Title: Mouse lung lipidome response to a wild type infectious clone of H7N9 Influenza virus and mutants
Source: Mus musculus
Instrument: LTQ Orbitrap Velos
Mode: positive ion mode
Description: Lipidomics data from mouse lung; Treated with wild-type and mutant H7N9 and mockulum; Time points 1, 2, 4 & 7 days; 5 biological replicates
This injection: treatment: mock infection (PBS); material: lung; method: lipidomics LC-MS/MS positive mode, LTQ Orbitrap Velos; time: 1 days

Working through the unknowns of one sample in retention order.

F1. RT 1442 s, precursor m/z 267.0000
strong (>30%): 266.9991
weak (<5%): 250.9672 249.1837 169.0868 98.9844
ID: Reads as inorganic or metal-containing ion. A better scan would help confirm this.

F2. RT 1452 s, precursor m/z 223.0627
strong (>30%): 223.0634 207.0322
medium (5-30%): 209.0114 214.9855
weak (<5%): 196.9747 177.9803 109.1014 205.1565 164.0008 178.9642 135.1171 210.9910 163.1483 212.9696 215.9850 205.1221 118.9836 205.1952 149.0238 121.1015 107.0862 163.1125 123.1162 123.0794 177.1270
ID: Reads as siloxane background ion.

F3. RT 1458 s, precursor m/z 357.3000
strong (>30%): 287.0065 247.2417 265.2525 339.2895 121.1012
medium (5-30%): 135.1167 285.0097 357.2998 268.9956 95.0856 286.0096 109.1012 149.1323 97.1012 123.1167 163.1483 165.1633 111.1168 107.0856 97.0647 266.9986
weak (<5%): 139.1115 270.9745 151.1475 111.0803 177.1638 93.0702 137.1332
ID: Composition C21H41O4+; not identified further.
Annotated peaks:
  95.0856 = C7H11+
  97.0647 = C6H9O+
  97.1012 = C7H13+
  107.0856 = C8H11+
  109.1012 = C8H13+
  111.0803 = C7H11O+
  111.1168 = C8H15+
  121.1012 = C9H13+
  123.1167 = C9H15+
  135.1167 = C10H15+
  139.1115 = C9H15O+
  149.1323 = C11H17+
  151.1475 = C11H19+
  163.1483 = C12H19+ (loss of C9H22O4)
  165.1633 = C12H21+ (loss of C9H20O4)
  177.1638 = C13H21+ (loss of C8H20O4)
  247.2417 = C18H31+ (loss of C3H10O4)
  265.2525 = C18H33O+ (loss of C3H8O3)
  339.2895 = C21H39O3+ (loss of H2O)
  357.2998 = C21H41O4+ (precursor)

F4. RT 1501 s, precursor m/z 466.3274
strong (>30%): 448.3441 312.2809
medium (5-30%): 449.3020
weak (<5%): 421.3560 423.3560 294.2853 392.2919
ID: Composition C23H49NO6P+; not identified further. A better scan would help confirm this. Some main peaks are unassigned, so the spectrum may be mixed.

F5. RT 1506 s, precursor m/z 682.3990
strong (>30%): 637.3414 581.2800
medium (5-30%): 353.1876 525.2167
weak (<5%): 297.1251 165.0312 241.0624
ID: Precursor loses C2H7N to 637.3414. Formula: undetermined. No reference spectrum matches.

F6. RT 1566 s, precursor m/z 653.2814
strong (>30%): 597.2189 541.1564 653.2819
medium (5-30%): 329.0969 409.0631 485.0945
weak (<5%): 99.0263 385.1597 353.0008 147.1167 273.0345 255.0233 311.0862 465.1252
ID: Precursor loses C4H8 to 597.2189. Ranked ion formulas (unconfirmed): C29H49O14S+, score 0.26. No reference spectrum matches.

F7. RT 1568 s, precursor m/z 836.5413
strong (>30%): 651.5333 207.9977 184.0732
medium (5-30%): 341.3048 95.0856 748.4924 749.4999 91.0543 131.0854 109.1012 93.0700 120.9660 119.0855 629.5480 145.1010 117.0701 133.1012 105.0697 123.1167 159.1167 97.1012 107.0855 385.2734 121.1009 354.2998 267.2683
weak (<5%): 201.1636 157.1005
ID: Tentatively the lipid PS 40:6 (C46H78NO10P, [M+H]+).
Annotated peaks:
  91.0543 = C7H7+
  93.0700 = C7H9+
  95.0856 = C7H11+
  97.1012 = C7H13+
  105.0697 = C8H9+
  107.0855 = C8H11+
  109.1012 = C8H13+
  117.0701 = C9H9+
  119.0855 = C9H11+
  121.1009 = C9H13+
  123.1167 = C9H15+
  131.0854 = C10H11+
  133.1012 = C10H13+
  145.1010 = C11H13+
  157.1005 = C12H13+
  159.1167 = C12H15+
  184.0732 = C5H15NO4P+
  201.1636 = C15H21+
  267.2683 = C18H35O+
  341.3048 = C21H41O3+
  354.2998 = C21H40NO3+
  385.2734 = C25H37O3+
  629.5480 = C41H73O4+
  748.4924 = C42H71NO8P+ (loss of C4H8O2)

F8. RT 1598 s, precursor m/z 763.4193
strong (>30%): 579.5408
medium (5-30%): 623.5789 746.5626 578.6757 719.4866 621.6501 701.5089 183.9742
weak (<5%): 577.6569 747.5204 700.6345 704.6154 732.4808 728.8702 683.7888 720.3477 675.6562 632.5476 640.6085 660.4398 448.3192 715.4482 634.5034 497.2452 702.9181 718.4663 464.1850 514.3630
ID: Ion formula probably C39H64NaO13+. A better scan would help confirm this. Some main peaks are unassigned, so the spectrum may be mixed.

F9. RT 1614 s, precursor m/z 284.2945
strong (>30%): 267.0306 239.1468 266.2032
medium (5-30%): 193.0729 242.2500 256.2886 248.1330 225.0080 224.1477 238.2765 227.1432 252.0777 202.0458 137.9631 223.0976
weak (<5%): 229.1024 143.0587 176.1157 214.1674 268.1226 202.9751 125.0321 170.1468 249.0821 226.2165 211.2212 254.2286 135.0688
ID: Ion formula probably C18H38NO+. Some main peaks are unassigned, so the spectrum may be mixed.

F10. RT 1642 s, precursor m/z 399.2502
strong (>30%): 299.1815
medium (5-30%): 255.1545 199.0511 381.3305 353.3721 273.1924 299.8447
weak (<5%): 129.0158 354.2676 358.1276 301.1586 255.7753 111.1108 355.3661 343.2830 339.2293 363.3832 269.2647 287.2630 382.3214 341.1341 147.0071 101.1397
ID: Composition C18H40O7P+; not identified further. A better scan would help confirm this. Some main peaks are unassigned, so the spectrum may be mixed.

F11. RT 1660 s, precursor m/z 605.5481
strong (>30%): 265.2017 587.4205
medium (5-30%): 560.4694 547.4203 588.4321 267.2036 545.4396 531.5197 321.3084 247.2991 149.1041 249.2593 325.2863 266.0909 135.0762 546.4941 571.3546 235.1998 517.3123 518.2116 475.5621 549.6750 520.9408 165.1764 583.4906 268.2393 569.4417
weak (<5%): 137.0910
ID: Composition C39H73O4+; not identified further. A better scan would help confirm this.

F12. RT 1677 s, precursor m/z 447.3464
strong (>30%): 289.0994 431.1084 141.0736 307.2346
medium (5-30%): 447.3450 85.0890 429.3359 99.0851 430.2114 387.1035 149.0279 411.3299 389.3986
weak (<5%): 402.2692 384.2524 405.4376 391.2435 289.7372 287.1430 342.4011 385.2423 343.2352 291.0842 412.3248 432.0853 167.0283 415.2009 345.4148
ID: Ion formula probably C28H47O4+. Some main peaks are unassigned, so the spectrum may be mixed.

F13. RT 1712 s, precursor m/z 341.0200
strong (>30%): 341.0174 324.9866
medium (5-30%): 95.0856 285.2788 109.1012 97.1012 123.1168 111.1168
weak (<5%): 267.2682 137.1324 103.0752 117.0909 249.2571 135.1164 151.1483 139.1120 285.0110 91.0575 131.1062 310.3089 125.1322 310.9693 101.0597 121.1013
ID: Low-mass fragments fit 137.1324 C10H17+, 123.1168 C9H15+, 111.1168 C8H15+, 109.1012 C8H13+, 97.1012 C7H13+, 95.0856 C7H11+. Formula: undetermined. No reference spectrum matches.

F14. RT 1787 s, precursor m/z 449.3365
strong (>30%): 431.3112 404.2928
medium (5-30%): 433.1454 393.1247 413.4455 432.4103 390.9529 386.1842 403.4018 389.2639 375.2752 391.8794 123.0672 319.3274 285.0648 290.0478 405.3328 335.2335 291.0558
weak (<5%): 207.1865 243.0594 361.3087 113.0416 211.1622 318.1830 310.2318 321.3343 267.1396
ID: Ion formula probably C26H45N2O4+. A better scan would help confirm this. Some main peaks are unassigned, so the spectrum may be mixed.

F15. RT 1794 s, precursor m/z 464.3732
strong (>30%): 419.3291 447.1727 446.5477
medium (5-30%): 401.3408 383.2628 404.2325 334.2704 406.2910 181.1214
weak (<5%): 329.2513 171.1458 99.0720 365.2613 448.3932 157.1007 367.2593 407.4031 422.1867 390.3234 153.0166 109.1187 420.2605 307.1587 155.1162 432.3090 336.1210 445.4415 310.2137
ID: Composition C28H50NO4+; not identified further. A better scan would help confirm this. Some main peaks are unassigned, so the spectrum may be mixed.

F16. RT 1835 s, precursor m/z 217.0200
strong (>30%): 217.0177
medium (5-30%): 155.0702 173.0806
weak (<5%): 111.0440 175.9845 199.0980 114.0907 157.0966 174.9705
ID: Formula: undetermined. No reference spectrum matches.

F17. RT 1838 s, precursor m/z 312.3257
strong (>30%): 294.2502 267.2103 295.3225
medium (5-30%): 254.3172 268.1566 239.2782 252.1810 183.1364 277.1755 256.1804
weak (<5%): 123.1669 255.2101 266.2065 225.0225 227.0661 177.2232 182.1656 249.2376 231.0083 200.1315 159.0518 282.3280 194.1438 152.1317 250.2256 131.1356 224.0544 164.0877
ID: Ion formula probably C20H42NO+. Some main peaks are unassigned, so the spectrum may be mixed.

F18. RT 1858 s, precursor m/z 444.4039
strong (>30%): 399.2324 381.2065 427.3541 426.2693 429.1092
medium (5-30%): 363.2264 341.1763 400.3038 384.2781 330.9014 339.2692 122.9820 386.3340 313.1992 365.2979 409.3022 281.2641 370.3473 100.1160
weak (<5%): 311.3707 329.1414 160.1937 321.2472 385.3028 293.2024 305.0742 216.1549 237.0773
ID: Ion formula probably C26H54NO4+. Some main peaks are unassigned, so the spectrum may be mixed.

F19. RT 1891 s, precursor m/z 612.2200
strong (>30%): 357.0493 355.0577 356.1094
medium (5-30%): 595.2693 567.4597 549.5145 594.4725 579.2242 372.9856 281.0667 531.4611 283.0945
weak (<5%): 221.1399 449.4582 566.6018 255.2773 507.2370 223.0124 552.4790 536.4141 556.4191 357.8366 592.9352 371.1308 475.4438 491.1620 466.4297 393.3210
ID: Reads as siloxane background ion. A better scan would help confirm this.
